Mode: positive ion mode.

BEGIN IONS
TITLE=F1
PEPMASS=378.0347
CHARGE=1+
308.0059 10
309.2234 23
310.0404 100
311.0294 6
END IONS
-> Reads as inorganic or metal-containing ion. A better scan would help confirm this. Estimated probability 0.78. RT = 1.2 min CE 35.

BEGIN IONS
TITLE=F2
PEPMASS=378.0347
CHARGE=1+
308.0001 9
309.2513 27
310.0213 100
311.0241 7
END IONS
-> Reads as inorganic or metal-containing ion. A better scan would help confirm this. Estimated probability 0.78. RT = 1.2 min CE 35.

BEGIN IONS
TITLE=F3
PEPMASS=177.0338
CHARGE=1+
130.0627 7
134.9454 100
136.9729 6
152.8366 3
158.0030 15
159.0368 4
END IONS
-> Reads as inorganic or metal-containing ion. A better scan would help confirm this. Estimated probability 0.78. RT = 1.2 min CE 35.

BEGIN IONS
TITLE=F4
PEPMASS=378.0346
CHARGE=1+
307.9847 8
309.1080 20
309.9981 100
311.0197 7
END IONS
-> Reads as inorganic or metal-containing ion. A better scan would help confirm this. Estimated probability 0.78. RT = 1.3 min CE 35.

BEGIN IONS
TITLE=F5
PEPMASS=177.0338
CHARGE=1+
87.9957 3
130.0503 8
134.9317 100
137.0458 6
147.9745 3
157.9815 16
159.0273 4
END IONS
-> Reads as inorganic or metal-containing ion. A better scan would help confirm this. Estimated probability 0.78. RT = 1.2 min CE 35.

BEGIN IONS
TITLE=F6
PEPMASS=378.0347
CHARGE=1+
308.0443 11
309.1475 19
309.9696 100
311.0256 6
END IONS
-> Reads as inorganic or metal-containing ion. A better scan would help confirm this. Estimated probability 0.78. RT = 1.2 min CE 35.

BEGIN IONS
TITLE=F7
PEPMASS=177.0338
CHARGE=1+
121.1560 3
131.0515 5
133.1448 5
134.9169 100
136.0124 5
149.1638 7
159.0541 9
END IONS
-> Reads as inorganic or metal-containing ion. A better scan would help confirm this. Estimated probability 0.78. RT = 1.1 min CE 35.

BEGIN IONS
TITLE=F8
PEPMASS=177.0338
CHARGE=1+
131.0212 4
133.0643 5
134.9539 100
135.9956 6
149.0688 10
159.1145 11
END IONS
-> Reads as inorganic or metal-containing ion. A better scan would help confirm this. Estimated probability 0.78. RT = 1.2 min CE 35.

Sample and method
Listed for the study as a whole: Jatropha curcas, blank sample
Instrument: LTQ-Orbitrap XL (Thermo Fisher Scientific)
Run details: dev stage: stage 2; tissue: fruit; organism: Jatropha curcas; isolate: KDRI2022_SE15_JC0002
Project: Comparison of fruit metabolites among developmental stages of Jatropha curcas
